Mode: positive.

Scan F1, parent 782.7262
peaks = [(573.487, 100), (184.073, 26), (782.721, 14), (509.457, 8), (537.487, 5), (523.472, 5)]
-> Tentative composition C48H96NO6+. A better scan would help confirm this. Observed at 10.2 min.

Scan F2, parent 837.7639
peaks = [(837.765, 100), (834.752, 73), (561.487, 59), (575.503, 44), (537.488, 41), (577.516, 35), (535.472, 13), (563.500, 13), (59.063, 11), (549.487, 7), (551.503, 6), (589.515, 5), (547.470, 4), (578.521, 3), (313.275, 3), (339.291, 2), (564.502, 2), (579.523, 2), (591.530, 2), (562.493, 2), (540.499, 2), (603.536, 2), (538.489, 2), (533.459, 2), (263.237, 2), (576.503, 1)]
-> Composition C51H101N2O6+; not identified further. Another ion of the same compound would help confirm this. Observed at 10.3 min.

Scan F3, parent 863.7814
peaks = [(575.501, 100), (863.777, 79, "C53H103N2O6+ precursor"), (549.485, 59), (577.516, 54), (551.501, 37, "C35H67O4+"), (603.534, 13, "C39H71O4+"), (59.063, 8), (239.237, 5, "C16H31O+"), (265.252, 4, "C18H33O+"), (547.474, 3), (313.273, 3), (237.220, 2), (263.237, 2)]
-> Tentative composition C53H103N2O6+. Another ion of the same compound would help confirm this. Confidence 0.86. Observed at 10.3 min.

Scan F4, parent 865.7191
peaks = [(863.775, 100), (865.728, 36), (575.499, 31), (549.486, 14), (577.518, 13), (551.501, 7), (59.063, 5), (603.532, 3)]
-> Tentative composition C54H98NaO6+. Another ion of the same compound would help confirm this. Observed at 10.3 min.

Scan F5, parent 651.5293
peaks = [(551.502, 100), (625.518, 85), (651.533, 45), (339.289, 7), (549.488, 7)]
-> Reads as inorganic or metal-containing ion. Confidence 0.80. Observed at 10.3 min.

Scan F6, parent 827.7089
peaks = [(827.708, 100, "C51H96NaO6+ precursor"), (651.532, 72), (551.502, 67), (625.514, 66, "C39H70NaO4+"), (549.489, 6, "C35H65O4+"), (339.290, 4, "C21H39O3+"), (571.463, 2), (625.387, 2), (265.253, 2)]
-> Tentative composition C51H96NaO6+. Likely class: Glycerolipids. Confidence 0.64. Observed at 10.3 min.

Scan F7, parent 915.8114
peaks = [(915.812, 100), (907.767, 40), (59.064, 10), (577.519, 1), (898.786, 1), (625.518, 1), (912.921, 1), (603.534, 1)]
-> Composition C57H107N2O6+; not identified further. Another ion of the same compound would help confirm this. Observed at 10.4 min.

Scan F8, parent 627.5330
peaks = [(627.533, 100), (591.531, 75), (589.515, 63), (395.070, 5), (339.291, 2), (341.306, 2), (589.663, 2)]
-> Reads as inorganic or metal-containing ion. Confidence 0.80. Observed at 10.5 min.

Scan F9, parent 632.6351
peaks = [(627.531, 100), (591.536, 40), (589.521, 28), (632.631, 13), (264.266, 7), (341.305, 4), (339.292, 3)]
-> Reads as inorganic or metal-containing ion. A better scan would help confirm this. Confidence 0.76. Observed at 10.5 min.

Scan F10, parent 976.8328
peaks = [(976.829, 100, "C63H110NO6+ precursor"), (952.826, 22), (631.564, 21, "C41H75O4+"), (967.839, 18), (653.546, 11, "C43H73O4+"), (882.757, 11, "C56H100NO6+ loss of C7H10"), (603.532, 10, "C39H71O4+"), (651.532, 9, "C43H71O4+"), (655.562, 7, "C43H75O4+"), (935.804, 7, "C61H107O6+ loss of C2H3N"), (967.737, 6), (959.806, 5, "C63H107O6+ loss of NH3"), (675.528, 4), (605.549, 3, "C39H73O4+"), (677.544, 3), (627.529, 2), (649.519, 2, "C43H69O4+"), (311.236, 2, "C22H31O+"), (679.562, 1, "C45H75O4+"), (551.500, 1, "C35H67O4+"), (703.557, 1), (629.545, 1), (855.747, 1, "C55H99O6+ loss of C8H11N"), (341.304, 1, "C21H41O3+"), (625.533, 1), (625.508, 1), (606.549, 1), (293.224, 1)]
-> Composition C63H110NO6+; not identified further. Confidence 0.96. Observed at 10.5 min.

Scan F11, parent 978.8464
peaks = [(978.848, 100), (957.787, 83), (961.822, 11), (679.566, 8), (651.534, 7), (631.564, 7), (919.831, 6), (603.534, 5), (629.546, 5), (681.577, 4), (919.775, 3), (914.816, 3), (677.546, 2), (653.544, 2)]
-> Tentative composition C63H112NO6+. Observed at 10.6 min.

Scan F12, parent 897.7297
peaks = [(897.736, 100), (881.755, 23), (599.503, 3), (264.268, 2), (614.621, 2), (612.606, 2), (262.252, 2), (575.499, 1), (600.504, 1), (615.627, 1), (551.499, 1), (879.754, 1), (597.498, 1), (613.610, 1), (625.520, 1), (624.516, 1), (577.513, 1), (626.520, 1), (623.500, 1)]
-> Composition C55H102KO6+; not identified further. Another ion of the same compound would help confirm this. Observed at 10.6 min.

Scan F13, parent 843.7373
peaks = [(591.531, 100), (631.560, 95, "C39H76NaO4+"), (843.745, 67, "C52H100NaO6+ precursor"), (565.514, 6, "C34H70NaO4+"), (587.548, 3), (589.656, 2)]
-> Tentative composition C52H100NaO6+. A better scan would help confirm this. Confidence 0.69. Observed at 10.7 min.

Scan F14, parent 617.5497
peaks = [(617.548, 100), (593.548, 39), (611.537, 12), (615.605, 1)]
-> Tentative composition C40H73O4+. Observed at 10.7 min.

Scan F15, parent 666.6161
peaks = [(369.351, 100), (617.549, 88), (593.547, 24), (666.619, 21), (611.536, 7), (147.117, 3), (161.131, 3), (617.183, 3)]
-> Composition C45H80NO2+; not identified further. Observed at 10.7 min.

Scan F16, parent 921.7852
peaks = [(916.834, 100), (617.550, 80), (619.564, 61), (601.520, 53), (603.531, 37), (615.534, 23), (59.063, 16), (629.549, 8), (899.805, 8), (589.518, 6), (605.552, 6, "C39H73O4+"), (910.792, 5), (643.560, 3), (591.533, 3), (881.795, 2)]
-> Tentative composition C58H106NaO6+. Confidence 0.73. Observed at 10.7 min.

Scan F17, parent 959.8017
peaks = [(959.799, 100, "C61H108NaO6+ precursor"), (954.849, 24), (653.549, 13), (605.549, 11), (655.566, 8), (937.819, 7), (633.575, 3, "C39H78NaO4+"), (607.562, 3), (577.518, 1), (627.531, 1), (579.532, 1), (631.565, 1), (681.577, 1), (657.585, 1), (341.305, 1), (315.268, 1), (675.526, 1), (603.534, 1), (919.807, 1), (956.758, 1), (625.518, 1), (899.740, 1)]
-> Tentative composition C61H108NaO6+. Confidence 0.80. Observed at 10.7 min.

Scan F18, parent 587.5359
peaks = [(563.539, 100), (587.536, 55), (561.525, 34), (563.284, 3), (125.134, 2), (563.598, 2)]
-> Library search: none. Candidate ion formulas, none certain: C39H71O3+ 0.24. Observed at 10.8 min.

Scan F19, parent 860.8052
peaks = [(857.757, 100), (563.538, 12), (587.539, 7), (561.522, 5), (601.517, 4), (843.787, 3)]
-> Composition C55H106NO5+; not identified further. Much of the strong signal is not assigned to this ion. Observed at 10.8 min.

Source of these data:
Sample origin: Rattus norvegicus
Preparation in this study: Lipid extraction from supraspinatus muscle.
Material: supraspinatus muscle
Health: rotator cuff tear
Setting: right shoulder
Time: 60 days after surgery
Title: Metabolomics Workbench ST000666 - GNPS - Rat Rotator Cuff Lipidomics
